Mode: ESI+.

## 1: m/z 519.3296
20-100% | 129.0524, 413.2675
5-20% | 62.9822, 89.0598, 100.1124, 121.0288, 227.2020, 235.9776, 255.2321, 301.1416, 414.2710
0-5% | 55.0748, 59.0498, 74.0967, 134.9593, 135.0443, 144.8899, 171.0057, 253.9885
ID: Tentative composition C28H48NaO7+. Confidence 0.53. Elutes at 554 s.
Peak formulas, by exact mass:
- m/z 301.1416 C16H22NaO4+
- m/z 255.2321 C16H31O2+
- m/z 227.2020 C14H27O2+
- m/z 129.0524 C4H10NaO3+
- m/z 59.0498 C3H7O+

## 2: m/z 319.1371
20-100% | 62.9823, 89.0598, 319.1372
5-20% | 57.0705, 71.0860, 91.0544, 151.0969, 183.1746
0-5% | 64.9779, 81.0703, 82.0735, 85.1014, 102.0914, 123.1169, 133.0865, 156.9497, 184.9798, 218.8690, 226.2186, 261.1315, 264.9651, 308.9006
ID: Tentative composition C14H23O8+. The call may need more than this one scan. Confidence 0.74. Elutes at 557 s.
Possible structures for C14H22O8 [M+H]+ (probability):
- Acetyltriethyl citrate, CCOC(=O)CC(CC(=O)OCC)(OC(C)=O)C(=O)OCC (48%)
- CCOC(=O)CC(CC(=O)OC(C)=O)(OCC)C(=O)OCC (6%)
- not listed (46%)
Peak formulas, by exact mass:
- m/z 319.1372 precursor
- m/z 151.0969 C6H15O4+
- m/z 133.0865 C6H13O3+
- m/z 123.1169 C9H15+
- m/z 91.0544 C7H7+
- m/z 89.0598 C4H9O2+
- m/z 85.1014 C6H13+
- m/z 81.0703 C6H9+
- m/z 71.0860 C5H11+
- m/z 57.0705 C4H9+

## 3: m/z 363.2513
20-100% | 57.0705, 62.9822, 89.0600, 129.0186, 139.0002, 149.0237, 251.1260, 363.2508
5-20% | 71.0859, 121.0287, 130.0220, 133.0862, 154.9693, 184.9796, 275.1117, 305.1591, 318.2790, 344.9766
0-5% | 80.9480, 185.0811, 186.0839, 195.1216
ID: Tentative composition C22H35O4+. Confidence 0.57. Elutes at 558 s.
Possible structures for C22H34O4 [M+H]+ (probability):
- Hexyl octyl phthalate, CCCCCCCCOC(=O)c1ccccc1C(=O)OCCCCCC (6%)
- Diisoheptyl phthalate, CC(C)CCCCOC(=O)c1ccccc1C(=O)OCCCCC(C)C (5%)
- not listed (89%)
Peak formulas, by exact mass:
- m/z 363.2508 precursor
- m/z 185.0811 C9H13O4+
- m/z 149.0237 C8H5O3+
- m/z 129.0186 C5H5O4+
- m/z 71.0859 C5H11+
- m/z 57.0705 C4H9+

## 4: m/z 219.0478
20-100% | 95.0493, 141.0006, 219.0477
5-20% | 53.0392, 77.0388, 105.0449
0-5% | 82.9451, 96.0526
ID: Likely Diphenylsulfone, O=S(=O)(c1ccccc1)c1ccccc1 (C12H10O2S, [M+H]+). Likely class: Benzene and substituted derivatives. Confidence 0.90. Elutes at 561 s.
Possible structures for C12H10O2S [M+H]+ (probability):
- Diphenylsulfone, O=S(=O)(c1ccccc1)c1ccccc1 (90%)
- not listed (10%)
Peak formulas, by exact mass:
- m/z 219.0477 precursor
- m/z 141.0006 C6H5O2S+ (piece *S(=O)(=O)c1ccccc1)
- m/z 95.0493 C6H7O+
- m/z 77.0388 C6H5+ phenyl
- m/z 53.0392 C4H5+

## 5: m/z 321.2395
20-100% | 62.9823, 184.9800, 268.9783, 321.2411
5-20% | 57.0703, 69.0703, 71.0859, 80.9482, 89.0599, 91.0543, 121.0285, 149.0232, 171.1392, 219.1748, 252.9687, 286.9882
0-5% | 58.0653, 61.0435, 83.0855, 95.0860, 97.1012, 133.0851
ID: Tentative composition C18H34NaO3+. The call may need more than this one scan. Elutes at 558 s.

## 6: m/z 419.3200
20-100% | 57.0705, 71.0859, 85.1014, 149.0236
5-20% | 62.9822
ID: Low-mass fragments fit 85.1014 C6H13+, 71.0859 C5H11+, 57.0705 C4H9+. Tentative formulas, best first: C23H47O4S+ 0.46. Elutes at 562 s.

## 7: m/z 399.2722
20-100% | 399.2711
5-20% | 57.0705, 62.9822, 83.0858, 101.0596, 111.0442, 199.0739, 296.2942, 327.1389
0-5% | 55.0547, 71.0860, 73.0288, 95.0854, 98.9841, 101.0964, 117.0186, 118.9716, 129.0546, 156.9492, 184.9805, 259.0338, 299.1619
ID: Low-mass fragments fit 95.0854 C7H11+, 83.0858 C6H11+, 73.0288 C3H5O2+, 71.0860 C5H11+, 57.0705 C4H9+, 55.0547 C4H7+. Elutes at 559 s.

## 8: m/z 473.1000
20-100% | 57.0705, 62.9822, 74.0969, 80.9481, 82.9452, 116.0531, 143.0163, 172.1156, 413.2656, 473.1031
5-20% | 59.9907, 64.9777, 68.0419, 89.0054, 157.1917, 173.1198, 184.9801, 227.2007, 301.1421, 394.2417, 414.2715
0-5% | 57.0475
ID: Low-mass fragments fit 74.0969 C4H12N+, 57.0705 C4H9+. Elutes at 559 s.

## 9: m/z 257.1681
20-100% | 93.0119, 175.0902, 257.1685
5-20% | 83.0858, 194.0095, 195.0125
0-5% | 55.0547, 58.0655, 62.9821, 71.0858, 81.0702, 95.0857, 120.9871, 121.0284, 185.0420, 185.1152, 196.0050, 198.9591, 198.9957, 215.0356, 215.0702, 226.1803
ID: Low-mass fragments fit 95.0857 C7H11+, 83.0858 C6H11+, 58.0655 C3H8N+. Elutes at 561 s.

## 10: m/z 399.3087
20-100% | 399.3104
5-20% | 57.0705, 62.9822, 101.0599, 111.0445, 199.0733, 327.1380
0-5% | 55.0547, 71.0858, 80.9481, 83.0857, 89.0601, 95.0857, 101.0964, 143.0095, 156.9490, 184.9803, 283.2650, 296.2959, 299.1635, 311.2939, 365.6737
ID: Low-mass fragments fit 95.0857 C7H11+, 89.0601 C4H9O2+, 83.0857 C6H11+, 71.0858 C5H11+, 57.0705 C4H9+, 55.0547 C4H7+. Often a marker: 89.0601 (polyethylene glycol unit); isomers are possible. Elutes at 556 s.

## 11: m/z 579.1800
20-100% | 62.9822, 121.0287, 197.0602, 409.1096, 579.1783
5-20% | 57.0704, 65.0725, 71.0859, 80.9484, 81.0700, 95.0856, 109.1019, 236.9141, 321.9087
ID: Tentative composition C38H27O6+. Confidence 0.51. Elutes at 555 s.
Peak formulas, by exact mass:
- m/z 579.1783 precursor
- m/z 409.1096 C26H17O5+
- m/z 197.0602 C13H9O2+
- m/z 95.0856 C7H11+
- m/z 81.0700 C6H9+
- m/z 57.0704 C4H9+

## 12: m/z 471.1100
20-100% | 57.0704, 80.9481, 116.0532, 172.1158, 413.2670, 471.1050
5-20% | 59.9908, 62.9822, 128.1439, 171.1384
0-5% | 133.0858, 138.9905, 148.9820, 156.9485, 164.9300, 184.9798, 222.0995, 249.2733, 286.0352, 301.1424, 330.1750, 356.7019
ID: Low-mass fragments fit 128.1439 C8H18N+, 57.0704 C4H9+. Elutes at 560 s.

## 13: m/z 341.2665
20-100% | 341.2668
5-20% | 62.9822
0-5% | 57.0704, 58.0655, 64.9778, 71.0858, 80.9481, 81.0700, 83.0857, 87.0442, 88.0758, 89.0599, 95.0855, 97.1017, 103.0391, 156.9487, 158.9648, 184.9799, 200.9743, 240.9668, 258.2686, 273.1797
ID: Low-mass fragments fit 103.0391 C4H7O3+, 97.1017 C7H13+, 95.0855 C7H11+, 89.0599 C4H9O2+, 88.0758 C4H10NO+, 87.0442 C4H7O2+, 83.0857 C6H11+, 81.0700 C6H9+, 71.0858 C5H11+, 58.0655 C3H8N+, 57.0704 C4H9+. Often a marker: 89.0599 (polyethylene glycol unit); isomers are possible. Elutes at 561 s.

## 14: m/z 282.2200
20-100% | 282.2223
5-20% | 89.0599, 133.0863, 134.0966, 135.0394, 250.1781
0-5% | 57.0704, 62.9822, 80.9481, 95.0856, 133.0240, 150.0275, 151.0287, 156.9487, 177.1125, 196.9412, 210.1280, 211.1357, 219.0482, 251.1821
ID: Low-mass fragments fit 134.0966 C9H12N+, 95.0856 C7H11+, 57.0704 C4H9+. Elutes at 560 s.

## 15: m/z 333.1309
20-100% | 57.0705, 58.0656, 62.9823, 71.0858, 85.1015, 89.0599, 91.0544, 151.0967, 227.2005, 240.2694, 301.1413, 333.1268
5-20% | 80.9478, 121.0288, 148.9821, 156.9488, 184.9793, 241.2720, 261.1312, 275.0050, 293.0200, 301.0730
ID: Low-mass fragments fit 91.0544 C7H7+, 89.0599 C4H9O2+, 85.1015 C6H13+, 71.0858 C5H11+, 58.0656 C3H8N+, 57.0705 C4H9+. Often a marker: 91.0544 (benzyl or tropylium), 89.0599 (polyethylene glycol unit); isomers are possible. Elutes at 557 s.

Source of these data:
Acquired on: Q Exactive
Sample: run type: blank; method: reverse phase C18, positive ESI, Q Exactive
Dataset: ABX 3D Mouse Plates 1-16
